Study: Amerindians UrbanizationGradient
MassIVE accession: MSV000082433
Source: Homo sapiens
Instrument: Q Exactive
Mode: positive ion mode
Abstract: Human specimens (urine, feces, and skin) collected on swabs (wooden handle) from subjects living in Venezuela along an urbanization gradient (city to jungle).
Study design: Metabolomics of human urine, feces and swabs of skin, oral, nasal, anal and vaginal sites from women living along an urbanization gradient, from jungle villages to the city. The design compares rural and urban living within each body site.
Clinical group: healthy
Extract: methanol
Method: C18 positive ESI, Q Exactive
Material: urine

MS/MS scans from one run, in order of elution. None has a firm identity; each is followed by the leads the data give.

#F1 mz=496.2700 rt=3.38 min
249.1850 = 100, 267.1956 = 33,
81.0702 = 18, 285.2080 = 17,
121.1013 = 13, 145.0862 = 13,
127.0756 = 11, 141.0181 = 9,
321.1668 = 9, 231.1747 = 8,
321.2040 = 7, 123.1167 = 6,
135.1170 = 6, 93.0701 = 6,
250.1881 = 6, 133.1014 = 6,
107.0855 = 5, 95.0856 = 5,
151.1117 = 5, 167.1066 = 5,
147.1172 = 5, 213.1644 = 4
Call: Small ions: 135.1170 C10H15+, 133.1014 C10H13+, 123.1167 C9H15+, 121.1013 C9H13+, 107.0855 C8H11+, 95.0856 C7H11+, 93.0701 C7H9+, 81.0702 C6H9+.

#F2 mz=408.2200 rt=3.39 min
179.1432 = 100 (C12H19O+), 137.1326 = 86 (C10H17+),
161.1327 = 73 (C12H17+), 197.1538 = 36 (C12H21O2+),
95.0857 = 31 (C7H11+), 81.0701 = 24 (C6H9+),
119.0857 = 18 (C9H11+), 135.1170 = 16 (C10H15+),
215.1646 = 14 (C12H23O3+ (loss of C6H11NO6)), 141.0184 = 13 (C6H5O4+),
133.1013 = 13 (C10H13+), 105.0701 = 10 (C8H9+),
121.1013 = 9 (C9H13+), 83.0858 = 7 (C6H11+),
93.0701 = 7 (C7H9+), 107.0857 = 6 (C8H11+),
67.0546 = 6 (C5H7+), 69.0703 = 6 (C5H9+),
97.1013 = 6 (C7H13+), 109.1013 = 6 (C8H13+),
123.0804 = 5 (C8H11O+), 180.1464 = 5
Call: Ion C18H34NO9+, likely [M+NH4]+ of C18H30O9; structure open.

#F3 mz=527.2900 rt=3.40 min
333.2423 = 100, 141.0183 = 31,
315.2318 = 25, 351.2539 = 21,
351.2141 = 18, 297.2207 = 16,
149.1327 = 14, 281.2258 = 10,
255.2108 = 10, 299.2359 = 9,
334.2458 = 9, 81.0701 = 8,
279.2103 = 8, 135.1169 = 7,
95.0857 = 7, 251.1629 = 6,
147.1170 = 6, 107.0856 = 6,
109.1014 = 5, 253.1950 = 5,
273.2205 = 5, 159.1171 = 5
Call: Small ions: 149.1327 C11H17+, 147.1170 C11H15+, 135.1169 C10H15+, 109.1014 C8H13+, 107.0856 C8H11+, 95.0857 C7H11+, 81.0701 C6H9+.

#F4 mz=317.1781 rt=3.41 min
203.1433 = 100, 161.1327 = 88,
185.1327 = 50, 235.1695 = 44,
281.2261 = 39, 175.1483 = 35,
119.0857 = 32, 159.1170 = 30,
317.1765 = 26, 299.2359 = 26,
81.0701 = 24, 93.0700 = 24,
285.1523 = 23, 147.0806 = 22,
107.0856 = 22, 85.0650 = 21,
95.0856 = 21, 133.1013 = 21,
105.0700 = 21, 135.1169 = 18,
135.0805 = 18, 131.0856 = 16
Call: Precursor loses CH4O to 285.1523. Small ions: 161.1327 C12H17+, 159.1170 C12H15+, 135.1169 C10H15+, 133.1013 C10H13+, 131.0856 C10H11+, 119.0857 C9H11+, 107.0856 C8H11+, 105.0700 C8H9+, 95.0856 C7H11+, 93.0700 C7H9+, 85.0650 C5H9O+, 81.0701 C6H9+. Ranked ion formulas (unconfirmed): C16H29O4S+ (score 0.24, explains 90%).

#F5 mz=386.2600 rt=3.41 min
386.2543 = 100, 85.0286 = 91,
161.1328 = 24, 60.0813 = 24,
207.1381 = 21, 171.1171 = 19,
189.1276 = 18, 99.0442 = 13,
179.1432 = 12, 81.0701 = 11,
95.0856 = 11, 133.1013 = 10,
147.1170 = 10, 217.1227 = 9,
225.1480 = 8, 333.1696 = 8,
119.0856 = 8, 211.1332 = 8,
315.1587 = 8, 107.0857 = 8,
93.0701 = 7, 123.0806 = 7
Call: Small ions: 171.1171 C13H15+, 161.1328 C12H17+, 147.1170 C11H15+, 133.1013 C10H13+, 119.0856 C9H11+, 107.0857 C8H11+, 95.0856 C7H11+, 93.0701 C7H9+, 85.0286 C4H5O2+, 81.0701 C6H9+, 60.0813 C3H10N+.

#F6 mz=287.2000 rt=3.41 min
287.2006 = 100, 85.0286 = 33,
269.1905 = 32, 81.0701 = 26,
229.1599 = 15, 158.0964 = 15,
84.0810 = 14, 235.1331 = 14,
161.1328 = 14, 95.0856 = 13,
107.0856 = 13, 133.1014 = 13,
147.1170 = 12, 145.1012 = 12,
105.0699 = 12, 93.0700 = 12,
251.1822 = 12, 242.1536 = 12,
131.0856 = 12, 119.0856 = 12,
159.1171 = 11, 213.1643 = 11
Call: Precursor loses H2O to 269.1905. Small ions: 161.1328 C12H17+, 159.1171 C12H15+, 147.1170 C11H15+, 145.1012 C11H13+, 133.1014 C10H13+, 131.0856 C10H11+, 119.0856 C9H11+, 107.0856 C8H11+, 105.0699 C8H9+, 95.0856 C7H11+, 93.0700 C7H9+, 85.0286 C4H5O2+, 84.0810 C5H10N+, 81.0701 C6H9+.

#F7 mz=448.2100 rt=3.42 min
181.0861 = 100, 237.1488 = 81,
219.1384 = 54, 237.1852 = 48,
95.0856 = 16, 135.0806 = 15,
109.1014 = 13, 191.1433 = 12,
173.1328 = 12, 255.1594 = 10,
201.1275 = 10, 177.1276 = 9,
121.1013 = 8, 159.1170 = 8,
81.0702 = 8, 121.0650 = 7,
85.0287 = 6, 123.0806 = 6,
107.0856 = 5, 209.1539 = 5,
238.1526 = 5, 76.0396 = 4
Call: Small ions: 173.1328 C13H17+, 159.1170 C12H15+, 121.1013 C9H13+, 121.0650 C8H9O+, 109.1014 C8H13+, 107.0856 C8H11+, 95.0856 C7H11+, 85.0287 C4H5O2+, 81.0702 C6H9+. Ranked ion formulas (unconfirmed): C20H35NO8P+ (score 0.33, explains 100%).

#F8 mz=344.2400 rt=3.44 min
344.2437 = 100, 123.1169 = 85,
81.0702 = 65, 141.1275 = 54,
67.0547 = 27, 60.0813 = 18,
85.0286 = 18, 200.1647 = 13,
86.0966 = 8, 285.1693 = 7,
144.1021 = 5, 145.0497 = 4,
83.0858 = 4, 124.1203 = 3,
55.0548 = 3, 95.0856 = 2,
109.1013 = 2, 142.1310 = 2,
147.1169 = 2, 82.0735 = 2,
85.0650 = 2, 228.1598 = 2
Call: Small ions: 123.1169 C9H15+, 86.0966 C5H12N+, 85.0286 C4H5O2+, 81.0702 C6H9+, 67.0547 C5H7+, 60.0813 C3H10N+.

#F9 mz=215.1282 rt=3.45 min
133.1014 = 100 (C10H13+ (loss of CH6O4)), 109.1014 = 61 (C8H13+ (loss of C3H6O4)),
90.0551 = 59, 151.1120 = 53 (C10H15O+ (loss of CH2O2 + H2O)),
107.0857 = 31 (C8H11+ (loss of C3H8O4)), 81.0702 = 24 (C6H9+ (loss of C5H10O4)),
67.0547 = 21 (C5H7+ (loss of C6H12O4)), 97.1014 = 20 (C7H13+ (loss of C4H6O4)),
137.0963 = 20 (C9H13O+ (loss of C2H6O3)), 91.0543 = 19 (C7H7+ (loss of C4H12O4)),
119.0858 = 18 (C9H11+ (loss of C2H8O4)), 105.0700 = 17 (C8H9+ (loss of C3H10O4)),
55.0548 = 16 (C4H7+ (loss of C7H12O4)), 93.0701 = 15 (C7H9+ (loss of C4H10O4)),
95.0857 = 13 (C7H11+ (loss of C4H8O4)), 69.0703 = 13 (C5H9+ (loss of C6H10O4)),
125.0963 = 12 (C8H13O+ (loss of C3H6O3)), 165.0913 = 11 (C10H13O2+ (loss of CH6O2)),
123.1170 = 11 (C9H15+ (loss of C2H4O4)), 83.0858 = 8 (C6H11+ (loss of C5H8O4)),
55.0184 = 7 (C3H3O+ (loss of C8H16O3)), 179.1070 = 6 (C11H15O2+ (loss of 2 H2O))
Call: Ion C11H19O4+, likely [M+H]+ of C11H18O4; structure open.

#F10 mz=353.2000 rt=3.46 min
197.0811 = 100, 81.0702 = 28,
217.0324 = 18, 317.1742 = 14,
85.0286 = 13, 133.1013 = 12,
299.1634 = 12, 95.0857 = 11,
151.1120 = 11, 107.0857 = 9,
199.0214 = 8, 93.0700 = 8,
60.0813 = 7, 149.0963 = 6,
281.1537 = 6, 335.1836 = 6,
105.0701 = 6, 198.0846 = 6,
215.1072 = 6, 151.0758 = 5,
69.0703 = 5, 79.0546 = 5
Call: Small ions: 133.1013 C10H13+, 107.0857 C8H11+, 105.0701 C8H9+, 95.0857 C7H11+, 93.0700 C7H9+, 85.0286 C4H5O2+, 81.0702 C6H9+, 69.0703 C5H9+, 60.0813 C3H10N+.

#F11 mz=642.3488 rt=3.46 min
430.2958 = 100 (C26H40NO4+), 412.2853 = 80 (C26H38NO3+),
337.2527 = 63 (C24H33O+), 76.0396 = 45 (C2H6NO2+),
400.2852 = 27 (C25H38NO3+), 319.2421 = 26 (C24H31+),
448.3059 = 20 (C26H42NO5+ (loss of C6H10O7)), 355.2635 = 18 (C24H35O2+),
213.1641 = 14 (C16H21+), 158.0816 = 13 (C7H12NO3+),
141.0183 = 11 (C6H5O4+), 159.1172 = 11 (C12H15+),
431.2995 = 11, 211.1483 = 8 (C16H19+),
227.1798 = 8 (C17H23+), 199.1483 = 7 (C15H19+),
145.1015 = 7 (C11H13+), 121.1014 = 7 (C9H13+),
147.1172 = 7 (C11H15+), 229.1584 = 7 (C16H21O+),
107.0857 = 7 (C8H11+), 133.1014 = 6 (C10H13+)
Call: [M+H]+ of C32H51NO12; a weak lead is CC(CCC(=O)NCC(=O)O)C1CCC2C3C(O)CC4CC(OC5OC(C(=O)O)C(O)C(O)C5O)CCC4(C)C3CC(O)C12C or something close to it. Likely class: Steroids and steroid derivatives.
Candidates for C32H51NO12 [M+H]+, with the chance of each: CC(CCC(=O)NCC(=O)O)C1CCC2C3C(O)CC4CC(OC5OC(C(=O)O)C(O)C(O)C5O)CCC4(C)C3CC(O)C12C 0.09 | CC(CCC(=O)NCC(=O)O)C1CCC2C3CCC4CC(OC5OC(C(=O)O)C(O)C(O)C5O)CC(O)C4(C)C3CC(O)C12C 0.04 | CC(CCC(=O)NCC(=O)O)C1CCC2C3C(O)CC4CC(O)CCC4(C)C3CC(OC3OC(C(=O)O)C(O)C(O)C3O)C12C (in silico) 0.03 | not listed 0.84

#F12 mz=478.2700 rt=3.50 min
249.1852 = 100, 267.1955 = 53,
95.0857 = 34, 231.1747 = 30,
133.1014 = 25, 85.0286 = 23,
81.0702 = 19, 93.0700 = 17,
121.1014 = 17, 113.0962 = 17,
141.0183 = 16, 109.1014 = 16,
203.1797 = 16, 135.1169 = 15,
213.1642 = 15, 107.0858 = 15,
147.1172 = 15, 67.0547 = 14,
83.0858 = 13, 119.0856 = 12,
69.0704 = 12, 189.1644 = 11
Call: Small ions: 147.1172 C11H15+, 135.1169 C10H15+, 133.1014 C10H13+, 121.1014 C9H13+, 119.0856 C9H11+, 109.1014 C8H13+, 107.0858 C8H11+, 95.0857 C7H11+, 93.0700 C7H9+, 85.0286 C4H5O2+, 83.0858 C6H11+, 81.0702 C6H9+, 69.0704 C5H9+, 67.0547 C5H7+. Ranked ion formulas (unconfirmed): C28H36N3O4+ (score 0.20, explains 100%).

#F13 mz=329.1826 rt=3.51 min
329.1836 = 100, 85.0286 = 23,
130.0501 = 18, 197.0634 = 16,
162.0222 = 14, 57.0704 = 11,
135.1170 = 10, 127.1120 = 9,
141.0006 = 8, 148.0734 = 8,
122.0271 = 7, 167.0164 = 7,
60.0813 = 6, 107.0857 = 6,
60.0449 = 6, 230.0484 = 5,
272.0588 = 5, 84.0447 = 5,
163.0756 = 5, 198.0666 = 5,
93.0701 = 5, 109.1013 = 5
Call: Small ions: 135.1170 C10H15+, 130.0501 C5H8NO3+, 109.1013 C8H13+, 107.0857 C8H11+, 93.0701 C7H9+, 85.0286 C4H5O2+, 84.0447 C4H6NO+, 60.0813 C3H10N+, 60.0449 C2H6NO+, 57.0704 C4H9+.

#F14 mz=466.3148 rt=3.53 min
271.2057 = 100 (C19H27O+ (loss of C7H17NO5)), 412.2853 = 98 (C26H38NO3+ (loss of 3 H2O)),
337.2527 = 75 (C24H33O+ (loss of C2H11NO5)), 289.2161 = 63 (C19H29O2+ (loss of C7H15NO4)),
272.2090 = 56, 319.2421 = 43 (C24H31+ (loss of C2H13NO6)),
76.0396 = 42 (C2H6NO2+), 290.2196 = 38,
209.1330 = 34 (C16H17+), 227.1434 = 27 (C16H19O+),
161.0962 = 27 (C11H13O+), 189.1276 = 26 (C13H17O+),
109.1014 = 23 (C8H13+), 133.1013 = 22 (C10H13+),
159.1171 = 20 (C12H15+), 158.0819 = 20 (C7H12NO3+),
147.1170 = 19 (C11H15+), 121.1013 = 18 (C9H13+),
81.0701 = 17 (C6H9+), 199.1488 = 17 (C15H19+),
430.2961 = 17 (C26H40NO4+ (loss of 2 H2O)), 161.1327 = 17 (C12H17+)
Call: [M+H]+ of C26H43NO6; probably glycocholic acid, CC(CCC(=O)NCC(=O)O)C1CCC2C3C(O)CC4CC(O)CCC4(C)C3CC(O)C12C or a near isomer. Likely class: Steroids and steroid derivatives.

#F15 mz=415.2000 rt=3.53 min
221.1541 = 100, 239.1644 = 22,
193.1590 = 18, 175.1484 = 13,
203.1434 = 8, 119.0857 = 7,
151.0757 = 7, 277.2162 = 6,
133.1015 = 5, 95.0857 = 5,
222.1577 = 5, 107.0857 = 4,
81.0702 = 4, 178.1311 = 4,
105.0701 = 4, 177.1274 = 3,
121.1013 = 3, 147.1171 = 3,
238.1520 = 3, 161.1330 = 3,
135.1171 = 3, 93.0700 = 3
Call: Small ions: 133.1015 C10H13+, 119.0857 C9H11+, 95.0857 C7H11+. Ranked ion formulas (unconfirmed): C19H32N2O6P+ (score 0.11, explains 100%).

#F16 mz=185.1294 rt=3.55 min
126.0915 = 100 (C7H12NO+ (loss of C2H5NO)), 125.1075 = 25 (C7H13N2+ (loss of C2H4O2)),
185.1292 = 20 (precursor), 84.9600 = 18,
143.1181 = 14 (C7H15N2O+ (loss of C2H2O)), 100.0758 = 7 (C5H10NO+ (loss of C4H7NO)),
98.0601 = 6 (C5H8NO+ (loss of C4H9NO)), 107.0857 = 6 (C8H11+ (loss of CH6N2O2)),
83.0858 = 5 (C6H11+ (loss of C3H6N2O2)), 102.9704 = 4,
121.1014 = 4, 139.1121 = 4,
93.0701 = 4, 149.0963 = 4,
162.0077 = 3, 109.0286 = 3,
143.9969 = 3, 81.0703 = 3,
109.0649 = 3, 69.0703 = 3,
79.0546 = 2, 127.0946 = 2
Call: Ion C9H17N2O2+, likely [M+H]+ of C9H16N2O2; structure open.
Candidates for C9H16N2O2 [M+H]+, with the chance of each: N-[3-(2-oxopyrrolidin-1-yl)propyl]acetamide, CC(=O)NCCCN1CCCC1=O 0.35 | not listed 0.65

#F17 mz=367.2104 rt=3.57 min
367.2099 = 100 (precursor), 313.1796 = 19 (C20H25O3+ (loss of 3 H2O)),
199.0213 = 17, 331.1908 = 17 (C20H27O4+ (loss of 2 H2O)),
191.1053 = 15, 349.1999 = 13 (C20H29O5+ (loss of H2O)),
81.0702 = 10 (C6H9+), 295.1698 = 9 (C20H23O2+ (loss of H8O4)),
95.0858 = 8 (C7H11+), 285.1844 = 7 (C19H25O2+ (loss of CH6O4)),
93.0700 = 7 (C7H9+), 277.1374 = 7,
135.0805 = 7 (C9H11O+), 67.0547 = 7 (C5H7+),
145.1008 = 6 (C11H13+), 107.0857 = 6 (C8H11+),
133.1016 = 6 (C10H13+), 131.0860 = 6 (C10H11+),
159.1175 = 6 (C12H15+), 175.1119 = 6 (C12H15O+ (loss of C8H16O5)),
85.0650 = 6 (C5H9O+), 97.0649 = 6 (C6H9O+)
Call: Ion C20H31O6+, likely [M+H]+ of C20H30O6; structure open. This scan alone may not settle the call.

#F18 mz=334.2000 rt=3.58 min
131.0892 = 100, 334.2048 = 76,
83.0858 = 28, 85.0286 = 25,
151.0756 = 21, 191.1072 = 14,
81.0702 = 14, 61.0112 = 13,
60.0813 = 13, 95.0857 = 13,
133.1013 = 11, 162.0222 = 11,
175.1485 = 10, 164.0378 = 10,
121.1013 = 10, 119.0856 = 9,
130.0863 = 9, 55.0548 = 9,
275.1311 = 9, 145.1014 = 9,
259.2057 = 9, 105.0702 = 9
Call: Small ions: 145.1014 C11H13+, 133.1013 C10H13+, 121.1013 C9H13+, 119.0856 C9H11+, 105.0702 C8H9+, 95.0857 C7H11+, 85.0286 C4H5O2+, 83.0858 C6H11+, 81.0702 C6H9+, 60.0813 C3H10N+, 55.0548 C4H7+.

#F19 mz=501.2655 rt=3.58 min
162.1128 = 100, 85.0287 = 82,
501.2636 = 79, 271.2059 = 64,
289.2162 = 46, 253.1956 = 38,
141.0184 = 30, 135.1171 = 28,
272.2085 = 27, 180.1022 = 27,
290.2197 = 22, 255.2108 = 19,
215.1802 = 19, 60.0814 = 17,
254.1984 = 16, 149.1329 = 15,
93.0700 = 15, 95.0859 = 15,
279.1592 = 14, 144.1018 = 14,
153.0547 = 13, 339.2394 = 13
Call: Small ions: 149.1329 C11H17+, 135.1171 C10H15+, 95.0859 C7H11+, 93.0700 C7H9+, 85.0287 C4H5O2+, 60.0814 C3H10N+. Ranked ion formulas (unconfirmed): C20H41N2O12+ (score 0.16, explains 96%).

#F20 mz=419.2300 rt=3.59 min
207.1747 = 100 (C14H23O+), 189.1640 = 78 (C14H21+),
95.0857 = 68 (C7H11+), 109.1013 = 55 (C8H13+),
81.0702 = 54 (C6H9+), 225.1853 = 53 (C14H25O2+ (loss of C6H10O7)),
123.1170 = 42 (C9H15+), 197.1902 = 42 (C13H25O+),
179.1796 = 34 (C13H23+), 97.1013 = 31 (C7H13+),
133.1013 = 27 (C10H13+), 83.0858 = 24 (C6H11+),
67.0546 = 19 (C5H7+), 69.0703 = 18 (C5H9+),
107.0857 = 17 (C8H11+), 147.1172 = 15 (C11H15+),
119.0858 = 14 (C9H11+), 159.0918 = 14,
137.0962 = 13 (C9H13O+), 121.1012 = 13 (C9H13+),
243.1961 = 11 (C14H27O3+ (loss of C6H8O6)), 215.0819 = 11
Call: Ion C20H35O9+, likely [M+H]+ of C20H34O9; structure open.

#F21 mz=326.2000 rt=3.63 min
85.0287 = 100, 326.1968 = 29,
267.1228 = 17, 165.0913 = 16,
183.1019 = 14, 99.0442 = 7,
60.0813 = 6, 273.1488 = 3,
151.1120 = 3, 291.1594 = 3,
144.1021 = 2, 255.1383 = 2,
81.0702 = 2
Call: Small ions: 85.0287 C4H5O2+, 60.0813 C3H10N+.

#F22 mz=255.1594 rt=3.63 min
209.0965 = 100, 105.0337 = 71 (C7H5O+ (loss of C7H18O3)),
219.1384 = 42 (C14H19O2+ (loss of 2 H2O)), 173.1328 = 24 (C13H17+ (loss of CH6O4)),
201.1276 = 22 (C14H17O+ (loss of 3 H2O)), 81.0702 = 21 (C6H9+ (loss of C8H14O4)),
95.0857 = 18 (C7H11+ (loss of C7H12O4)), 237.1489 = 17 (C14H21O3+ (loss of H2O)),
121.0650 = 16 (C8H9O+ (loss of C6H14O3)), 191.1433 = 14 (C13H19O+ (loss of CH2O2 + H2O)),
93.0700 = 13 (C7H9+ (loss of C7H14O4)), 107.0857 = 12 (C8H11+ (loss of C6H12O4)),
135.0806 = 12 (C9H11O+ (loss of C5H12O3)), 177.0548 = 11,
67.0547 = 10 (C5H7+ (loss of C9H16O4)), 149.1327 = 10 (C11H17+ (loss of C3H6O4)),
131.0857 = 10 (C10H11+ (loss of C4H12O4)), 255.1593 = 9 (precursor),
210.0997 = 9, 159.1171 = 9 (C12H15+ (loss of C2H8O4)),
109.1014 = 8 (C8H13+ (loss of C6H10O4)), 183.1172 = 8 (C14H15+ (loss of H8O4))
Call: The ion is C14H23O4+.
